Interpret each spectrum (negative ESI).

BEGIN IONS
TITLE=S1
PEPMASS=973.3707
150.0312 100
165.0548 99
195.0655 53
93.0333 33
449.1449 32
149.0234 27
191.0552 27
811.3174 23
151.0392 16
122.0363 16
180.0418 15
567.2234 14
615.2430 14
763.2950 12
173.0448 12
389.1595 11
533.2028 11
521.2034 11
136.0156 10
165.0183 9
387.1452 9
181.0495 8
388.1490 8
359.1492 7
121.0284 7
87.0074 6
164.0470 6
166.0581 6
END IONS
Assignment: Small ions: 150.0312 C6H4N3O2-, 122.0363 C5H4N3O-. No confident formula. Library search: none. Collision energy 27.5.

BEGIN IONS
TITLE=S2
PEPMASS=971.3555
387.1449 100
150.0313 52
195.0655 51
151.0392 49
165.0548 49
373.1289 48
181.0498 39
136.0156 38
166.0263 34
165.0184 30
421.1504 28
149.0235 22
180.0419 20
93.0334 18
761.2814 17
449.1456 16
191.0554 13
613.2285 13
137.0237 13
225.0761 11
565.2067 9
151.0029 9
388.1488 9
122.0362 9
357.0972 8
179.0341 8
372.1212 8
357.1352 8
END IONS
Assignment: Small ions: 166.0263 C6H4N3O3-, 150.0313 C6H4N3O2-, 122.0362 C5H4N3O-. No confident formula. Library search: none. Collision energy 27.5.

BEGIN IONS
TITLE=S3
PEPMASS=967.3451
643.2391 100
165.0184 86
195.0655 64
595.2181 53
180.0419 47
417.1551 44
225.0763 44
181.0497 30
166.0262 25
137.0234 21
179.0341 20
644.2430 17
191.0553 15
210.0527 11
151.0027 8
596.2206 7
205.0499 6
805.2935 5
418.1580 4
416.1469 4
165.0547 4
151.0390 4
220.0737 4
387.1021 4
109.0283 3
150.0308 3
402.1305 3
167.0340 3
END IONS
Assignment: Precursor loses C12H20O10 to 643.2391. Small ions: 166.0262 C6H4N3O3-. No confident formula. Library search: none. Collision energy 27.5.

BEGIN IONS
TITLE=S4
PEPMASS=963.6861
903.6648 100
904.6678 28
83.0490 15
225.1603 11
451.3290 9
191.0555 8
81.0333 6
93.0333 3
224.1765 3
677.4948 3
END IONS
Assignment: Tentatively O=C1CCCCC(=O)NCCCCCCNC(=O)CCCCC(=O)NCCCCCCNC(=O)CCCCC(=O)NCCCCCCNC(=O)CCCCC(=O)NCCCCCCN1 (C48H88N8O8, [M+CH3COO]-). Collision energy 27.5.
Ranked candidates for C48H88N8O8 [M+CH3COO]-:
  O=C1CCCCC(=O)NCCCCCCNC(=O)CCCCC(=O)NCCCCCCNC(=O)CCCCC(=O)NCCCCCCNC(=O)CCCCC(=O)NCCCCCCN1: 67%
  something else: 33%
Peak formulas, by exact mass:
  903.6648 C48H87N8O8-
  225.1603 C10H19N5O-•

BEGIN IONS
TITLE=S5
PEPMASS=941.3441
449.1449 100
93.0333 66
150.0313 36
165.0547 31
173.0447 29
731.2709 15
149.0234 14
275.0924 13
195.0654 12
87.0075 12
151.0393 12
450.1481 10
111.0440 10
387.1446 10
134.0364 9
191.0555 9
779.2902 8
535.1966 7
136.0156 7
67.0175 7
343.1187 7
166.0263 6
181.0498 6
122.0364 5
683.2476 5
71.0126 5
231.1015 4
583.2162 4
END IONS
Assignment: Small ions: 166.0263 C6H4N3O3-, 150.0313 C6H4N3O2-. No confident formula. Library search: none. Collision energy 27.5.

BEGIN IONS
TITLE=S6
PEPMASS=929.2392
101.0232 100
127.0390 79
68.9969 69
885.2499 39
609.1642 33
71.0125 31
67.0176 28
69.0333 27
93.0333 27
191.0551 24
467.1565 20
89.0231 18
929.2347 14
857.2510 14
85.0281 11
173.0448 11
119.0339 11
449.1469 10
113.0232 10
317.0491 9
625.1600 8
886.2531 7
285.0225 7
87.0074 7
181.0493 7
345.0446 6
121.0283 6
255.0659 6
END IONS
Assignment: Precursor loses CO2 to 885.2499. No confident formula. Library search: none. Collision energy 27.5.

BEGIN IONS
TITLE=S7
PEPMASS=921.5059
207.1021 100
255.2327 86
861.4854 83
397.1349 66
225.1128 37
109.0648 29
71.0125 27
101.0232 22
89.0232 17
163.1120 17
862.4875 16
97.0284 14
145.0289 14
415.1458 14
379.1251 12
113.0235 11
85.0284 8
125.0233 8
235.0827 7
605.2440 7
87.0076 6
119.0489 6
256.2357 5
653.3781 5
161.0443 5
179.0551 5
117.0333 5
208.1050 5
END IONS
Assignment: Tentative composition C45H77O19-. Collision energy 27.5.
Peak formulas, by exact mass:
  861.4854 C43H73O17-
  653.3781 C31H57O14-
  415.1458 C15H27O13-
  397.1349 C15H25O12-
  379.1251 C15H23O11-
  255.2327 C16H31O2-
  235.0827 C9H15O7-
  225.1128 C12H17O4-
  207.1021 C12H15O3-
  145.0289 C9H5O2-

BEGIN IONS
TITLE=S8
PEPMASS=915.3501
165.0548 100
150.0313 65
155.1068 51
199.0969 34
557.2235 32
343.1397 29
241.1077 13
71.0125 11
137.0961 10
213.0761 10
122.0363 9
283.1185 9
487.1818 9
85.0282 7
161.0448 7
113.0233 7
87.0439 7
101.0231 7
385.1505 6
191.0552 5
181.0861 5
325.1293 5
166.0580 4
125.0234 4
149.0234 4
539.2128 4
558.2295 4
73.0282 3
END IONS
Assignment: Small ions: 150.0313 C6H4N3O2-, 122.0363 C5H4N3O-. No confident formula. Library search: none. Collision energy 27.5.

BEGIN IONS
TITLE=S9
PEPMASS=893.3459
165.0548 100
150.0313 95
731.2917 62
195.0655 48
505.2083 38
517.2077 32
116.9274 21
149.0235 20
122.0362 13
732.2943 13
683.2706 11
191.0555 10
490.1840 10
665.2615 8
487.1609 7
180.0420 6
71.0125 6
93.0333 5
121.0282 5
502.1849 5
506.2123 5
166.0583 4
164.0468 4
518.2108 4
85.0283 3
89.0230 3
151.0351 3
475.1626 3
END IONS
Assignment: Small ions: 150.0313 C6H4N3O2-, 122.0362 C5H4N3O-. No confident formula. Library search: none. Collision energy 27.5.

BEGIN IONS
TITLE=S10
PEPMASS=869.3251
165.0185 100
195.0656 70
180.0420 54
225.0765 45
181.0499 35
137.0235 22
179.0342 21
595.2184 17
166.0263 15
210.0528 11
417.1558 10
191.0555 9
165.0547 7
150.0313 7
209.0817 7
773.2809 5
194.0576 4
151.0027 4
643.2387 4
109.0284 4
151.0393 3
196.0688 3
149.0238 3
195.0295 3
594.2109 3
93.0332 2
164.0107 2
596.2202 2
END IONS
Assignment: Small ions: 166.0263 C6H4N3O3-, 150.0313 C6H4N3O2-. No confident formula. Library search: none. Collision energy 27.5.

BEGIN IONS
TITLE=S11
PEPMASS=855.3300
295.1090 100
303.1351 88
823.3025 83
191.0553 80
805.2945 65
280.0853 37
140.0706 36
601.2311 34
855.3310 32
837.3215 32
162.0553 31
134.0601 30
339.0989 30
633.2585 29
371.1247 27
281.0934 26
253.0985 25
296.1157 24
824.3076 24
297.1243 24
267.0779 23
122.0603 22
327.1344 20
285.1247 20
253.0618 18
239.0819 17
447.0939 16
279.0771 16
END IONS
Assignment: Tentative composition C41H51N4O16-. Collision energy 27.5.
Peak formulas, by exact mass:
  855.3310 C41H51N4O16- (precursor)
  837.3215 C41H49N4O15-
  805.2945 C40H45N4O14-
  371.1247 C19H19N2O6-
  339.0989 C18H15N2O5-
  303.1351 C16H19N2O4-
  297.1243 C17H17N2O3-
  295.1090 C17H15N2O3-
  285.1247 C16H17N2O3-
  281.0934 C16H13N2O3-
  280.0853 C16H12N2O3-•
  279.0771 C16H11N2O3-
  267.0779 C15H11N2O3-
  253.0985 C15H13N2O2-
  253.0618 C14H9N2O3-
  162.0553 C7H6N4O-•
  140.0706 C5H8N4O-•
  134.0601 C6H6N4-•
  122.0603 C5H6N4-•

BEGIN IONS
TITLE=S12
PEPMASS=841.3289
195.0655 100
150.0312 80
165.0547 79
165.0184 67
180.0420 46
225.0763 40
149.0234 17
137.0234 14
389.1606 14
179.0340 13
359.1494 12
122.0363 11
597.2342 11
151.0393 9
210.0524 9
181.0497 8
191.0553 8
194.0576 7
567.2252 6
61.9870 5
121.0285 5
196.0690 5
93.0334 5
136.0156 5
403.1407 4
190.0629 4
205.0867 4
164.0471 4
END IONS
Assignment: Small ions: 150.0312 C6H4N3O2-, 122.0363 C5H4N3O-. No confident formula. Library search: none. Collision energy 27.5.

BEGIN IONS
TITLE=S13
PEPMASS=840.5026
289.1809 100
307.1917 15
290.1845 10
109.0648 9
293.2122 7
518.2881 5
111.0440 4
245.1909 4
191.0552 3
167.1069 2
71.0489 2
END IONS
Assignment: Tentative composition C44H75NO12P-. Collision energy 27.5.
Ranked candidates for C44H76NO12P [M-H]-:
  CCCCCC(O)C=CC1C(O)CC(O)C1CC=CCC(=O)OCC(COP(=O)([O-])OCC[N+](C)(C)C)OC(=O)CCCCCCCCc1oc(CCC)c(C)c1C: 36%
  CCCCCC(O)C=CC1C(O)CC(O)C1CC=CCC(=O)OC(COC(=O)CCCCCCCCc1oc(CCC)c(C)c1C)COP(=O)([O-])OCC[N+](C)(C)C: 6%
  something else: 58%
Peak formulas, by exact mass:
  307.1917 C18H27O4-
  293.2122 C18H29O3-
  289.1809 C18H25O3-
  245.1909 C17H25O-

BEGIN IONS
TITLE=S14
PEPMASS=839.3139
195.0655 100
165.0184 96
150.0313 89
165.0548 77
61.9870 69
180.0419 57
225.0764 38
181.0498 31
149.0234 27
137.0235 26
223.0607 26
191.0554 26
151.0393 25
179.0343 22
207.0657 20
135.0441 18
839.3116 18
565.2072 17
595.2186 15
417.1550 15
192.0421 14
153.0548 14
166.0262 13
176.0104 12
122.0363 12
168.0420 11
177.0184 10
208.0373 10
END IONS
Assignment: Small ions: 168.0420 C6H6N3O3-, 166.0262 C6H4N3O3-, 150.0313 C6H4N3O2-, 122.0363 C5H4N3O-. No confident formula. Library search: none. Collision energy 27.5.

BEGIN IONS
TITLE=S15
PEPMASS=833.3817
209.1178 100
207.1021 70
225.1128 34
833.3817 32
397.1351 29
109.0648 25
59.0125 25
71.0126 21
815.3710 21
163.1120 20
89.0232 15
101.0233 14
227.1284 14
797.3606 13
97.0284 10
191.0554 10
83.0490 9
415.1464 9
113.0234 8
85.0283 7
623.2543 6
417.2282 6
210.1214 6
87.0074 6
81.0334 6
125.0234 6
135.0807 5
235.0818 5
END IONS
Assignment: Tentative composition C39H61O19-. Collision energy 27.5.

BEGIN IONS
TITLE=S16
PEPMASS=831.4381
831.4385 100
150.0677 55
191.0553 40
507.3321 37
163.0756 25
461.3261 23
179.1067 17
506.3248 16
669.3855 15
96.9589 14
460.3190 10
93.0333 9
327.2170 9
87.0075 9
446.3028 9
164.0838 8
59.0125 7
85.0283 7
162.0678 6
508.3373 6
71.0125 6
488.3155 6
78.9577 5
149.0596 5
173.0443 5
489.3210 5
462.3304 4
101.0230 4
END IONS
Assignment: Precursor loses C6H10O5 to 669.3855, C12H20O10 to 507.3321. No confident formula. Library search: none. Collision energy 27.5.

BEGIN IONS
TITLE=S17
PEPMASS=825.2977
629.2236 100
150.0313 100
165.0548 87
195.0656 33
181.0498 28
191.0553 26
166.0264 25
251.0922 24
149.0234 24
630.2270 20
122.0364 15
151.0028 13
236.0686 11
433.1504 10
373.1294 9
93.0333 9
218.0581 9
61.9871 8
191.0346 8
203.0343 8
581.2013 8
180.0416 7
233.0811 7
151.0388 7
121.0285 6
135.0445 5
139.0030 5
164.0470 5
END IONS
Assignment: Small ions: 166.0264 C6H4N3O3-, 150.0313 C6H4N3O2-, 122.0364 C5H4N3O-. No confident formula. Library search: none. Collision energy 27.5.

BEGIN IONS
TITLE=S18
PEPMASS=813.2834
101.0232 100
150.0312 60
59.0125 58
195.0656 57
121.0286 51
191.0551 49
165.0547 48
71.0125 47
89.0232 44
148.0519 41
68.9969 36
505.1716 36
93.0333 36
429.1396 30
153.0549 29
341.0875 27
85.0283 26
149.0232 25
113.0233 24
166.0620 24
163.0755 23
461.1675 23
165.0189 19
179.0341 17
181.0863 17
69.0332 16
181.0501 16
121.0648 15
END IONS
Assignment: Small ions: 150.0312 C6H4N3O2-. No confident formula. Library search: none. Collision energy 27.5.

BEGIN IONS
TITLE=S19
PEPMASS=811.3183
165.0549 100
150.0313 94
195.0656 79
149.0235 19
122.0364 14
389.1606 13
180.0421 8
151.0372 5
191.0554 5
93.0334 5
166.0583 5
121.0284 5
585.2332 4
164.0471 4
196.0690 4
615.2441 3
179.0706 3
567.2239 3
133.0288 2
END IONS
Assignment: Small ions: 150.0313 C6H4N3O2-, 122.0364 C5H4N3O-. No confident formula. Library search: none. Collision energy 27.5.

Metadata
Source given for the study: Lonicera japonica
MS platform: Q Exactive
Data set: Reference metabolome of Lonicera japonica, several tissues, redundant spectra removed
